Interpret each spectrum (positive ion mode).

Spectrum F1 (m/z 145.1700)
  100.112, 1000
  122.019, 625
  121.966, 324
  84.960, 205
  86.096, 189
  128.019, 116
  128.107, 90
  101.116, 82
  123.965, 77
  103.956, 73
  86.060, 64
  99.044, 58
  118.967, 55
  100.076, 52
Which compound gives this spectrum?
C8H21N2+; most likely C8H20N2 as [M+H]+. No structure assigned. Some main peaks are unassigned, so the spectrum may be mixed. tR 28 s.

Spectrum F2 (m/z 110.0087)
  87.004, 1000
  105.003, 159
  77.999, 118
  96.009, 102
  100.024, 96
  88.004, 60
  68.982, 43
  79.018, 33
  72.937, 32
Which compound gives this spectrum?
Probably not a sample metabolite as such: magnesium adduct ion, MgC3H4NO2+. Estimated probability 0.94. tR 22 s.

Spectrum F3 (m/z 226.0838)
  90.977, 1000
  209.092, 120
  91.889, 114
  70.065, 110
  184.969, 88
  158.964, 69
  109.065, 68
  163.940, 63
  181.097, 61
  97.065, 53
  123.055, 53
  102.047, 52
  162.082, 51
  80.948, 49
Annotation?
Ion formula probably C12H13NNaO2+. Another ion of the same compound would help confirm this. Some main peaks are unassigned, so the spectrum may be mixed. tR 24 s.

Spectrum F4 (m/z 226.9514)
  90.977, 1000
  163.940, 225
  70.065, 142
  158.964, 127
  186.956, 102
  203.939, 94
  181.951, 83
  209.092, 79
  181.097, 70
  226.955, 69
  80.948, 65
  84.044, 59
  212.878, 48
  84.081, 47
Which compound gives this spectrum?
Likely inorganic or metal-containing ion. Estimated probability 0.65. tR 29 s.

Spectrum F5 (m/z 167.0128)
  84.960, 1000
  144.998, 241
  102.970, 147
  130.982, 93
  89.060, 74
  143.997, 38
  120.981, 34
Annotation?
Likely inorganic or metal-containing ion. Estimated probability 0.80. tR 23 s.

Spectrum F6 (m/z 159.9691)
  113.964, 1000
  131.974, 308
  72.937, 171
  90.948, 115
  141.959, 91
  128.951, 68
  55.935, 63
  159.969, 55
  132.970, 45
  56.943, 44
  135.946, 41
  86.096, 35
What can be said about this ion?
Likely inorganic or metal-containing ion. Estimated probability 0.80. tR 25 s.

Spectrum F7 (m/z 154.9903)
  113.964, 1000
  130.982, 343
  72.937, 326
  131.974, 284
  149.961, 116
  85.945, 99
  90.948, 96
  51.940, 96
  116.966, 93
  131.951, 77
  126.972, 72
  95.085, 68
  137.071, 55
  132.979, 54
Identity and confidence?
Likely inorganic or metal-containing ion. Estimated probability 0.80. tR 25 s.

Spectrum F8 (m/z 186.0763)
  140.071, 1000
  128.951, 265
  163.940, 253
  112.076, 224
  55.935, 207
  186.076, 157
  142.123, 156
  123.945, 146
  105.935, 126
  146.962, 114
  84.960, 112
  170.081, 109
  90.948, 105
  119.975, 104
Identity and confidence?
The ion is C8H12NO4+. A better scan would help confirm this. Some main peaks are unassigned, so the spectrum may be mixed. tR 24 s.

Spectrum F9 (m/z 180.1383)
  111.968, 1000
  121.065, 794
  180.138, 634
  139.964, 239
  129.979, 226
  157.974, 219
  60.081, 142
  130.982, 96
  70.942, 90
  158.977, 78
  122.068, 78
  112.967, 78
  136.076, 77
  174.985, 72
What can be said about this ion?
C11H18NO+; most likely C11H18NO as [M]+. No structure assigned. tR 26 s.

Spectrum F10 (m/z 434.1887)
  434.189, 1000 C17H32N5O4S2+ precursor
  169.097, 452 C8H13N2O2+
  201.070, 218
  127.087, 181 C6H11N2O+
  72.081, 151 C4H10N+
  90.977, 102
  323.157, 76 C12H27N4O2S2+ (C5H5NO2 lost)
  240.171, 74 C12H22N3O2+ (C5H10N2O2S2 lost)
  112.112, 60 C7H14N+
  70.065, 58 C4H8N+
  304.115, 56 C12H22N3O2S2+ (C5H10N2O2 lost)
  288.922, 47
  110.097, 46 C7H12N+
  183.113, 46 C9H15N2O2+
What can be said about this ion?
Ion formula probably C17H32N5O4S2+. Estimated probability 0.64. tR 24 s.

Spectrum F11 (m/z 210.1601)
  210.160, 1000 C11H20N3O+ precursor
  86.096, 228 C5H12N+ (C6H8N2O lost)
  142.123, 145 C8H16NO+ (C3H4N2 lost)
  149.060, 136
  121.065, 99 C8H9O+ (C3H11N3 lost)
  151.039, 98
  69.045, 98 C3H5N2+ (C8H15NO lost)
  83.060, 89 C4H7N2+ (C7H13NO lost)
  128.107, 88 C7H14NO+ (C4H6N2 lost)
  105.033, 63 C7H5O+ (C4H15N3 lost)
  192.102, 58
  164.070, 58
  80.948, 52
  60.045, 40 C2H6NO+ (C9H14N2 lost)
Best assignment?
Ion formula probably C11H20N3O+. Estimated probability 0.59. tR 29 s.
Chance of each structure for C11H19N3O [M+H]+: 12% N-(5-imidazol-1-ylpentyl)propanamide, CCC(=O)NCCCCCn1ccnc1; 88% other

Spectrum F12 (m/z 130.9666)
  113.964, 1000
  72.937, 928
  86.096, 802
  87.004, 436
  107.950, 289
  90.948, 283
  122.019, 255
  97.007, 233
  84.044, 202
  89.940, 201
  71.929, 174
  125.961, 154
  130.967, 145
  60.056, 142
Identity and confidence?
Probably not a sample metabolite as such: iron adduct ion, FeC2H5NO2+. Estimated probability 0.97. tR 28 s.

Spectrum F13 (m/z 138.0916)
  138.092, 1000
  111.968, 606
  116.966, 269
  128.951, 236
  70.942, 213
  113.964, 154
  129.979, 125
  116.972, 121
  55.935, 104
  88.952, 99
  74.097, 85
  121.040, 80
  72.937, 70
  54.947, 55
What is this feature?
The ion is C8H12NO+. A better scan would help confirm this. Some main peaks are unassigned, so the spectrum may be mixed. tR 30 s.

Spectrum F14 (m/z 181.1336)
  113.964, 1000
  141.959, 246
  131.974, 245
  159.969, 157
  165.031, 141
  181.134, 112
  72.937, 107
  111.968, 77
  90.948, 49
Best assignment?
The ion is C10H17N2O+. Another ion of the same compound would help confirm this. Some main peaks are unassigned, so the spectrum may be mixed. tR 31 s.

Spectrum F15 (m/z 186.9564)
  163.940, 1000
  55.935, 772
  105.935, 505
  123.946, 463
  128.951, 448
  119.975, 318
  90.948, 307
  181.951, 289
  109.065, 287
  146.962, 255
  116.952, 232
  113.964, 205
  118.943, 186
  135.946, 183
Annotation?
Likely inorganic or metal-containing ion. Estimated probability 0.80. tR 30 s.

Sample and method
Sample origin: Homo sapiens
MS platform: Q Exactive
Sample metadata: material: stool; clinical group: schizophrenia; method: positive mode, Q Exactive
Study: Schizophrenia and aging study
Keywords: Metabolomics, Stool, LC/MS
